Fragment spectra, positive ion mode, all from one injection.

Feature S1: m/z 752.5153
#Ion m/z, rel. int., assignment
121.0649, 19, C8H9O+
131.0704, 9, C6H11O3+
133.0861, 100, C6H13O3+
147.0806, 18, C10H11O+
149.0964, 7, C10H13O+
165.0912, 21, C10H13O2+
175.0968, 6, C8H15O4+
177.1125, 24, C8H17O4+
191.1071, 8, C12H15O2+
209.1174, 8, C12H17O3+
233.1903, 61, C16H25O+
259.2057, 9, C18H27O+
277.2165, 90, C18H29O2+
321.2430, 6, C20H33O3+
Result: [M+NH4]+ of C38H70O13; a weak lead is CC(C)(C)CC(C)(C)c1ccc(OCCOCCOCCOCCOCCOCCOCCOCCOCCOCCOCCOCCO)cc1 or something close to it. Retention 11.1 min.
Chance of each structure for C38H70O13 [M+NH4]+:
- CC(C)(C)CC(C)(C)c1ccc(OCCOCCOCCOCCOCCOCCOCCOCCOCCOCCOCCOCCO)cc1: 25%
- CCCCCCCCc1ccc(OCCOCCOCCOCCOCCOCCOCCOCCOCCOCCOCCOCCO)cc1: 17%
- something else: 58%

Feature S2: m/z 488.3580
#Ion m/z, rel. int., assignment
121.0649, 45, C8H9O+
133.0861, 100, 
147.0806, 14, C10H11O+
165.0912, 76, C10H13O2+
177.1123, 30, 
191.1068, 5, C12H15O2+
209.1175, 33, C12H17O3+
233.1902, 40, C16H25O+
271.1544, 12, C14H23O5+
277.2165, 86, 
315.1802, 12, C16H27O6+
321.2429, 9, 
359.2067, 86, C18H31O7+
471.3319, 18, C26H47O7+ (NH3 lost)
Result: [M+NH4]+ of C26H46O7, probably CC(C)(C)CC(C)(C)c1ccc(OCCOCCOCCOCCOCCOCCO)cc1. Class: Benzene and substituted derivatives. Retention 11.0 min.
Chance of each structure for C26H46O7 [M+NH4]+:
- CC(C)(C)CC(C)(C)c1ccc(OCCOCCOCCOCCOCCOCCO)cc1: 73%
- something else: 27%

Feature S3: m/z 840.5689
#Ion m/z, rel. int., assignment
121.0648, 12, C8H9O+
131.0704, 13, C6H11O3+
133.0860, 100, C6H13O3+
147.0805, 13, C10H11O+
165.0912, 18, C10H13O2+
175.0966, 11, C8H15O4+
177.1123, 29, C8H17O4+
191.1070, 7, C12H15O2+
209.1174, 6, C12H17O3+
233.1902, 44, C16H25O+
259.2058, 10, C18H27O+
277.2164, 82, C18H29O2+
321.2424, 8, C20H33O3+
840.5696, 9, C42H82NO15+ precursor
Result: C42H82NO15+; most likely C42H78O15 as [M+NH4]+. No structure assigned. Retention 10.6 min.
Chance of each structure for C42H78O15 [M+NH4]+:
- Triton X-100.14, CC(C)(C)CC(C)(C)c1ccc(OCCOCCOCCOCCOCCOCCOCCOCCOCCOCCOCCOCCOCCOCCO)cc1: 45%
- CCCCCCCCc1ccc(OCCOCCOCCOCCOCCOCCOCCOCCOCCOCCOCCOCCOCCOCCO)cc1: 15%
- something else: 40%

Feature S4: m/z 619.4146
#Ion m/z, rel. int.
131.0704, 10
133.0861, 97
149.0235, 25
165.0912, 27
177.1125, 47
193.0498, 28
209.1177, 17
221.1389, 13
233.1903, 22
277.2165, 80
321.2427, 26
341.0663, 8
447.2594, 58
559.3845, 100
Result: By mass alone: 133.0861 C6H13O3+, 131.0704 C6H11O3+. Tentative formulas, best first: C31H59N2O10+ (score 0.13, explains 97%). Retention 11.1 min.

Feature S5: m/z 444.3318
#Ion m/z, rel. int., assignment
121.0648, 36, C8H9O+
133.0860, 55, 
147.0805, 6, C10H11O+
149.0956, 1, 
165.0911, 48, C10H13O2+
177.1120, 10, 
209.1173, 27, C12H17O3+
227.1282, 8, C12H19O4+
233.1900, 18, C16H25O+
271.1542, 7, C14H23O5+
277.2163, 32, 
315.1802, 100, C16H27O6+
321.2433, 3, 
427.3053, 10, C24H43O6+ (NH3 lost)
Result: [M+NH4]+ of C24H42O6, probably CC(C)(C)CC(C)(C)c1ccc(OCCOCCOCCOCCOCCO)cc1. Retention 10.8 min.
Chance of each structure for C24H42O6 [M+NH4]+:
- CC(C)(C)CC(C)(C)c1ccc(OCCOCCOCCOCCOCCO)cc1: 71%
- CCCCCC(C)(C)c1ccc(OCCOCCOCCOCCOCCO)cc1: 4%
- something else: 25%

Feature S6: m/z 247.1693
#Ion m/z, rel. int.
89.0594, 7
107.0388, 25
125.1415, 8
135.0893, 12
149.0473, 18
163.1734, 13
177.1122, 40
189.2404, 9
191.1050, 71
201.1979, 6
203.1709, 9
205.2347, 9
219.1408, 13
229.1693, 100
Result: Composition C16H23O2+; not identified further. A better scan would help confirm this. Some main peaks are unassigned, so the spectrum may be mixed. Retention 11.0 min.

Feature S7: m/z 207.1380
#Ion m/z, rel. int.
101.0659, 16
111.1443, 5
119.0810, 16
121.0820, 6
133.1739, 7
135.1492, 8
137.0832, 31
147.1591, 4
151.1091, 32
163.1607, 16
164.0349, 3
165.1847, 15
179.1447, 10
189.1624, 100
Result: Composition C13H19O2+; not identified further. A better scan would help confirm this. Some main peaks are unassigned, so the spectrum may be mixed. Retention 10.8 min.

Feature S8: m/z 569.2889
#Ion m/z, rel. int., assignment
105.0698, 2, 
107.0491, 7, C7H7O+
121.0651, 2, 
133.0651, 8, C9H9O+
133.0862, 3, 
135.0807, 100, C9H11O+
147.0806, 2, 
161.0965, 1, 
173.0965, 13, C12H13O+
191.1070, 3, 
285.1488, 24, C18H21O3+
325.1801, 24, C21H25O3+
457.2376, 1, 
486.2898, 4, 
Result: [M+H]+ of C36H40O6; a weak lead is CC(C)(c1ccc(O)cc1)c1ccc(OCC(O)COc2ccc(C(C)(C)c3ccc(OCC4CO4)cc3)cc2)cc1 or something close to it. Retention 11.0 min.
Chance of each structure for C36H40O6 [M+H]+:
- CC1(C)c2ccc(cc2)OCC(O)COc2ccc(cc2)C(C)(C)c2ccc(cc2)OCC(O)COc2ccc1cc2: 30%
- CC(C)(c1ccc(O)cc1)c1ccc(OCC(O)COc2ccc(C(C)(C)c3ccc(OCC4CO4)cc3)cc2)cc1: 25%
- something else: 45%

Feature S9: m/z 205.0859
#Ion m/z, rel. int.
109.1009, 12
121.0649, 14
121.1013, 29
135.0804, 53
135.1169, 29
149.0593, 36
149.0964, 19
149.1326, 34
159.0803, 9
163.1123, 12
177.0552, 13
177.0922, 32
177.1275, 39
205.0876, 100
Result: Ion formula probably C12H13O3+. Retention 10.8 min.

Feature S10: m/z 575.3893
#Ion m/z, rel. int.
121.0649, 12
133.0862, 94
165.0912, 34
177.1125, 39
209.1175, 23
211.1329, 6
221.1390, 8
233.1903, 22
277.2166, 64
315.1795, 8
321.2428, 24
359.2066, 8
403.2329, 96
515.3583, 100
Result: By mass alone: 133.0862 C6H13O3+, 121.0649 C8H9O+. Retention 10.7 min.

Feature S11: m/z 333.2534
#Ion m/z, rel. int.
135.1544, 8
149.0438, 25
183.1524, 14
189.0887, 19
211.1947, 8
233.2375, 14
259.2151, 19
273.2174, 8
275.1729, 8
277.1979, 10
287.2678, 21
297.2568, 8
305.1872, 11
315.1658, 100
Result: Ion formula probably C20H33N2O2+. A better scan would help confirm this. Some main peaks are unassigned, so the spectrum may be mixed. Retention 10.9 min.

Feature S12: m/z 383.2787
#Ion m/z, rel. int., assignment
119.0492, 27, C8H7O+
121.0648, 100, C8H9O+
133.0861, 40, 
147.0806, 10, C10H11O+
149.0235, 10, C8H5O3+
149.0598, 30, C9H9O2+
149.0961, 10, C10H13O+
163.1121, 9, C11H15O+
165.0912, 85, C10H13O2+
191.1066, 8, C12H15O2+
209.1175, 17, C12H17O3+
233.1897, 18, C16H25O+
271.1541, 44, C14H23O5+
277.2161, 14, C18H29O2+
Result: [M+H]+ of C22H38O5, probably Triton X-45(n=4), CC(C)(C)CC(C)(C)c1ccc(OCCOCCOCCOCCO)cc1. Retention 10.6 min.
Chance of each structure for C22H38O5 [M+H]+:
- Triton X-45(n=4), CC(C)(C)CC(C)(C)c1ccc(OCCOCCOCCOCCO)cc1: 75%
- something else: 25%

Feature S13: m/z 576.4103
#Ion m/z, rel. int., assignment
121.0649, 25, C8H9O+
133.0861, 100, C6H13O3+
147.0806, 13, C10H11O+
165.0912, 41, C10H13O2+
177.1124, 29, C8H17O4+
191.1069, 5, C12H15O2+
209.1175, 17, C12H17O3+
221.1384, 5, C10H21O5+
233.1902, 45, C16H25O+
259.2059, 6, C18H27O+
277.2164, 94, C18H29O2+
321.2426, 11, 
447.2595, 14, C22H39O9+
559.3849, 9, C30H55O9+ (NH3 lost)
Result: Tentatively Anapoe-X-114, CC(C)(C)CC(C)(C)c1ccc(OCCOCCOCCOCCOCCOCCOCCOCCO)cc1 (C30H54O9, [M+NH4]+). Retention 10.5 min.
Chance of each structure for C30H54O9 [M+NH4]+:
- Anapoe-X-114, CC(C)(C)CC(C)(C)c1ccc(OCCOCCOCCOCCOCCOCCOCCOCCO)cc1: 61%
- something else: 39%

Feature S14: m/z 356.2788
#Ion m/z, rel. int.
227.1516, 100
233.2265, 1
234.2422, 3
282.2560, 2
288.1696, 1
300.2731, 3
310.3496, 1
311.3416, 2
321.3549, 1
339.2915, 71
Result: Composition C20H38NO4+; not identified further. A better scan would help confirm this. Retention 10.6 min.

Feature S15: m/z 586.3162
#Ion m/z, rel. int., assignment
105.0698, 2, 
107.0490, 7, C7H7O+
123.1170, 2, 
133.0650, 13, C9H9O+
135.0806, 100, C9H11O+
173.0963, 12, C12H13O+
191.1069, 5, C12H15O2+
216.1233, 3, 
285.1487, 28, C18H21O3+
325.1800, 28, C21H25O3+
371.2174, 2, 
419.2218, 2, 
457.2382, 2, 
569.2904, 8, C36H41O6+ (NH3 lost)
Result: [M+NH4]+ of C36H40O6; a weak lead is CC(C)(c1ccc(O)cc1)c1ccc(OCC(O)COc2ccc(C(C)(C)c3ccc(OCC4CO4)cc3)cc2)cc1 or something close to it. Retention 10.9 min.
Chance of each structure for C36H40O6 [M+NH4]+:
- CC(C)(c1ccc(O)cc1)c1ccc(OCC(O)COc2ccc(C(C)(C)c3ccc(OCC4CO4)cc3)cc2)cc1: 39%
- CC1(C)c2ccc(cc2)OCC(O)COc2ccc(cc2)C(C)(C)c2ccc(cc2)OCC(O)COc2ccc1cc2: 32%
- something else: 29%

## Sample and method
Organism or sample type: Homo sapiens
Instrument: LTQ Orbitrap Velos
Time: 36 h
Method: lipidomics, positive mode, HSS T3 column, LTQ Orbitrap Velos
Treatment: icMERS-CoV infection
Material: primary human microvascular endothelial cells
Extract: MPLEx chloroform phase (lipids)
Title: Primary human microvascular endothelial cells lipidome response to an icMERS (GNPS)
